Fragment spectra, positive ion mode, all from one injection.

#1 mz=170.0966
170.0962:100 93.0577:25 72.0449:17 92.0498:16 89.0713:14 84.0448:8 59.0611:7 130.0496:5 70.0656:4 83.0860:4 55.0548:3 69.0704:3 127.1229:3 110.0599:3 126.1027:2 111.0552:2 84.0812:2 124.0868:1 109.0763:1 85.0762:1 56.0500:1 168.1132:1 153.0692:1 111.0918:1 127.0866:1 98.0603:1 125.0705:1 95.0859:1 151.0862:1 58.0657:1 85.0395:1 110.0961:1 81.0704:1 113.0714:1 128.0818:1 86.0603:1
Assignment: The ion is C12H12N+. tR 332 s.

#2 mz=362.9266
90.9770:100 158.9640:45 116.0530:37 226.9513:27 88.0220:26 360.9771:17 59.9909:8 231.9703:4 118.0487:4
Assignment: Reads as inorganic or metal-containing ion. Confidence 0.80. tR 333 s.

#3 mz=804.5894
184.0733:100[C5H15NO4P+] 86.0969:31[C5H12N+] 124.9999:22[C2H6O4P+] 185.0768:7 120.9662:6 60.0814:6[C3H10N+] 164.0081:5 57.0706:5[C4H9+] 71.0735:4 98.9844:4
Assignment: Tentative composition C47H83NO7P+. Confidence 0.58. tR 334 s.

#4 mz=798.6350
86.0968:100[C5H12N+] 57.0706:74[C4H9+] 71.0861:54[C5H11+] 146.9816:52[C2H5NaO4P+] 184.0732:43 739.5599:40 85.1016:29[C6H13+] 798.6373:23[C44H90NNaO7P+ (precursor)] 71.0735:18 57.0342:16[C3H5O+] 265.0444:14[C7H15NaO7P+] 740.5640:13 593.5872:11[C39H77O3+] 81.0704:9[C6H9+] 124.9375:9 67.0548:9[C5H7+] 124.9997:9 69.0705:8[C5H9+] 167.9792:8 95.0860:8[C7H11+] 120.9664:7 83.0859:6[C6H11+] 207.9983:5[C3H8NNaO6P+] 109.1014:5[C8H13+] 594.5878:5 87.1002:4 56.0502:4[C3H6N+] 615.5659:4 97.1015:4 184.8884:4 738.5425:3 58.0737:3 93.0701:3
Assignment: Tentatively the lipid PC O-36:0 (C44H90NO7P, [M+Na]+). This ion alone may not settle the call. Confidence 0.65. tR 335 s.

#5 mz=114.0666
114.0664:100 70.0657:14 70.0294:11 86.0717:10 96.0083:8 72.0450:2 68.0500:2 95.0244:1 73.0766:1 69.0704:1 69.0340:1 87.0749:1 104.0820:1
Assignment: Likely formula C4H7N3O ([M+H]+, ion C4H8N3O+). tR 336 s.

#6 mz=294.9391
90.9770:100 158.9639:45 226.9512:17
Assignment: Reads as inorganic or metal-containing ion. Confidence 0.80. tR 336 s.

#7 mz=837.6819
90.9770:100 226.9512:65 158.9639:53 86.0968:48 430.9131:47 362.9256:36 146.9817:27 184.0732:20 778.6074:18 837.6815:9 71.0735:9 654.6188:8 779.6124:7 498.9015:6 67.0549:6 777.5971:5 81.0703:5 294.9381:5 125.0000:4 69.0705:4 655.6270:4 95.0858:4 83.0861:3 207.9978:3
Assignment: The ion is C47H95N2NaO6P+. This ion alone may not settle the call. Some main peaks are unassigned, so the spectrum may be mixed. tR 337 s.

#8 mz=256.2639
256.2630:100[C16H34NO+ (precursor)] 120.0032:27 57.0705:17[C4H9+] 95.0859:13[C7H11+] 88.0762:12[C4H10NO+] 69.0705:11[C5H9+] 102.0915:9[C5H12NO+] 67.0548:9[C5H7+] 83.0859:9[C6H11+] 81.0702:9[C6H9+] 55.0549:8[C4H7+] 109.1016:8[C8H13+] 120.9875:6 186.9124:6 107.0857:5[C8H11+] 71.0860:5[C5H11+] 104.1072:5[C5H14NO+] 238.0989:5 74.0605:5[C3H8NO+] 93.0700:5[C7H9+] 121.1010:3 186.8870:3 135.1167:3[C10H15+] 85.1015:3[C6H13+] 58.0657:2[C3H8N+] 97.0649:2[C6H9O+] 91.0546:2 123.1169:2[C9H15+] 97.1014:2[C7H13+] 71.0497:2[C4H7O+] 88.0219:2 216.1247:2 237.2217:2 70.0657:2[C4H8N+] 239.1561:2 72.0812:2[C4H10N+]
Assignment: The ion is C16H34NO+. Confidence 0.99. tR 337 s.

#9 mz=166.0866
120.0809:100[C8H10N+ phenylalanine immonium] 107.0606:14 148.0868:14 124.0870:11 124.0506:10 83.0608:8 121.0843:8 125.0823:7 103.0545:7[C8H7+ (CH5NO2 lost)] 166.0857:3[C9H12NO2+ (precursor)]
Assignment: [M+H]+ of C9H11NO2, probably Phenylalanine, NC(Cc1ccccc1)C(=O)O. Confidence 0.88. tR 337 s.
Candidates for C9H11NO2 [M+H]+, with the chance of each: Phenylalanine, NC(Cc1ccccc1)C(=O)O: 88%; none of these: 12%

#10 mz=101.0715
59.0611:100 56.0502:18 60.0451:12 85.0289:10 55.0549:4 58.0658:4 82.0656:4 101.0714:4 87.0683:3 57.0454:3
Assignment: Mass differences fit C2H2O to 59.0611, CH3NO to 56.0502. No formula scored well. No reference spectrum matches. tR 338 s.

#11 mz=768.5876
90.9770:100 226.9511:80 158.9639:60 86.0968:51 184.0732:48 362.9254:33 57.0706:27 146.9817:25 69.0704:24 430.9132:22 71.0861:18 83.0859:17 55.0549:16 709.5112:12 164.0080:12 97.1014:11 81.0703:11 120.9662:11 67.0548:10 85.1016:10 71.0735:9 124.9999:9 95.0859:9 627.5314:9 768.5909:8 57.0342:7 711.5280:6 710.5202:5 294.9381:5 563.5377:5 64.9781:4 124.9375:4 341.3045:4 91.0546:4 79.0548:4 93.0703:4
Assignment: Tentative composition C42H84NNaO7P+. This scan alone may not settle the call. Some main peaks are unassigned, so the spectrum may be mixed. tR 339 s.

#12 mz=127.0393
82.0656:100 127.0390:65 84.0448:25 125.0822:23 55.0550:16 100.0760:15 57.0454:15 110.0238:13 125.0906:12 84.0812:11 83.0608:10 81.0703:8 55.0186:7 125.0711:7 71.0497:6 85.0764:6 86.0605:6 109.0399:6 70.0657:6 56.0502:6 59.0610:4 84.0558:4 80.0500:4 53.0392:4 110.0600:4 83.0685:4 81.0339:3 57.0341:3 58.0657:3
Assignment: By mass alone: 71.0497 C4H7O+. No formula scored well. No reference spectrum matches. tR 339 s.

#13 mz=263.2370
67.0548:100[C5H7+] 95.0859:96[C7H11+] 81.0703:92[C6H9+] 263.2365:77[C18H31O+ (precursor)] 93.0702:60[C7H9+] 121.1011:43 79.0547:42[C6H7+] 128.9536:41 122.0713:37 119.0854:36[C9H11+] 109.1013:34[C8H13+] 133.1012:34[C10H13+] 105.0701:34[C8H9+] 69.0704:33[C5H9+] 91.0547:33[C7H7+] 82.0655:32 55.0548:32[C4H7+] 83.0859:31[C6H11+] 90.9769:30 107.0858:30[C8H11+] 123.1171:28[C9H15+] 245.2262:26[C18H29+ (H2O lost)] 57.0706:14[C4H9+] 161.1328:13[C12H17+] 135.1169:11[C10H15+] 83.0495:11[C5H7O+] 147.1166:11[C11H15+] 145.1013:10 149.1326:10[C11H17+] 71.0859:9[C5H11+] 163.1494:9[C12H19+] 95.0496:9[C6H7O+] 97.0654:8[C6H9O+] 70.0656:7 97.1013:7[C7H13+] 62.0895:6
Assignment: The ion is C18H31O+. Likely class: Fatty Acyls. Confidence 1.00. tR 342 s.

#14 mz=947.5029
947.4997:100[C45H82NaO15P2+ (precursor)] 611.2339:92 81.0704:67[C6H9+] 67.0548:65[C5H7+] 256.9581:64 176.9922:54[C3H7NaO5P+] 95.0859:48[C7H11+] 337.2728:40[C19H38NaO3+] 195.0030:35[C3H9NaO6P+] 274.9685:33 531.2687:29 593.2239:28 69.0705:26[C5H9+] 79.0547:24[C6H7+] 93.0702:23[C7H9+] 612.2365:21 109.1014:17[C8H13+] 83.0860:15[C6H11+] 91.0546:15[C7H7+] 929.4919:14[C45H80NaO14P2+ (H2O lost)] 107.0857:13[C8H11+] 200.9530:11 105.0703:10[C8H9+] 274.0918:9 121.1013:9 349.0047:9 292.1022:8 439.2204:7 97.1016:6[C7H13+] 286.9898:6 930.5012:6 264.2690:6 532.2752:6 126.0552:6 594.2299:6 204.0878:6
Assignment: Tentative composition C45H82NaO15P2+. Confidence 0.77. tR 343 s.

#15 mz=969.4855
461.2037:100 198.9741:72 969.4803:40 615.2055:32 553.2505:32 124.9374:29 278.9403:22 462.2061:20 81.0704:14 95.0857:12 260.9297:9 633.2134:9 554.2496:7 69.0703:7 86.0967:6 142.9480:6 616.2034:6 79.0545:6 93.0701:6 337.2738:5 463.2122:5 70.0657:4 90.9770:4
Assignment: By mass alone: 95.0857 C7H11+, 93.0701 C7H9+, 86.0967 C5H12N+, 81.0704 C6H9+, 79.0545 C6H7+, 69.0703 C5H9+. No formula scored well. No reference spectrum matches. tR 344 s.

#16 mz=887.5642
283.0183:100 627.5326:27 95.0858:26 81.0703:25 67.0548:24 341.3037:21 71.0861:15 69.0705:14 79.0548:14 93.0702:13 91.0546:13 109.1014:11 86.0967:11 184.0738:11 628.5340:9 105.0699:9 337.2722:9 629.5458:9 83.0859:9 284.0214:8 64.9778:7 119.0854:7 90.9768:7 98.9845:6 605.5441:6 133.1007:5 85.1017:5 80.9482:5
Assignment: By mass alone: 119.0854 C9H11+, 109.1014 C8H13+, 105.0699 C8H9+, 95.0858 C7H11+, 93.0702 C7H9+, 91.0546 C7H7+, 86.0967 C5H12N+, 83.0859 C6H11+, 81.0703 C6H9+, 79.0548 C6H7+, 71.0861 C5H11+, 69.0705 C5H9+, 67.0548 C5H7+. No formula scored well. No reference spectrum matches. tR 344 s.

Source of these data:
Instrument: Q Exactive Plus
Run details: method: C8 reverse phase, positive mode ddMS2, Q Exactive Plus; run type: blank
Title: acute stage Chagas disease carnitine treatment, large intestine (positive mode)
